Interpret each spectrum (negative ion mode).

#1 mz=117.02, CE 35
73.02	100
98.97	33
The ion is C4H5O4-. This scan alone may not settle the call. Retention 11.9 min.

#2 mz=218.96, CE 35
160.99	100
Ion formula probably C8H5Cl2O3-. This scan alone may not settle the call. Retention 11.9 min.

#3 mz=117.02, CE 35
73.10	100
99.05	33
The ion is C4H5O4-. This scan alone may not settle the call. Retention 11.9 min.

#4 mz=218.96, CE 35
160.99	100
The ion is C8H5Cl2O3-. This scan alone may not settle the call. Retention 11.9 min.

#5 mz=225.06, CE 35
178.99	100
Ion formula probably C7H13O8-. Another ion of the same compound would help confirm this. Retention 11.9 min.

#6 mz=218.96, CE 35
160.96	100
The ion is C8H5Cl2O3-. Retention 11.9 min.

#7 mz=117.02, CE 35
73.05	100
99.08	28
The ion is C4H5O4-. This scan alone may not settle the call. Retention 11.9 min.

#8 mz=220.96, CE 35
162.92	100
The ion is C8H5Cl2O3-. The selected precursor is its M+2 isotope peak. Retention 11.9 min.

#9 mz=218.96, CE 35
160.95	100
Ion formula probably C8H5Cl2O3-. Retention 12.0 min.

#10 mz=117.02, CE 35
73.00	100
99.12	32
Ion formula probably C4H5O4-. Retention 12.0 min.

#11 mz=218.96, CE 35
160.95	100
Ion formula probably C8H5Cl2O3-. This scan alone may not settle the call. Retention 12.0 min.

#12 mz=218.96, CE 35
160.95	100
Ion formula probably C8H5Cl2O3-. Retention 12.0 min.

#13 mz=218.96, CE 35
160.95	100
Ion formula probably C8H5Cl2O3-. Retention 12.0 min.

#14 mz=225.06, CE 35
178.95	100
Ion formula probably C7H13O8-. Another ion of the same compound would help confirm this. Retention 12.1 min.

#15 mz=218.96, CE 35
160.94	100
Ion formula probably C8H5Cl2O3-. Retention 12.1 min.

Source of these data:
Listed for the study as a whole: Jatropha curcas, blank sample
Acquired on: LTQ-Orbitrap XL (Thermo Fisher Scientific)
Run details: dev stage: stage 4; isolate: KDRI2022_SE15_JC0004; tissue: fruit
Title: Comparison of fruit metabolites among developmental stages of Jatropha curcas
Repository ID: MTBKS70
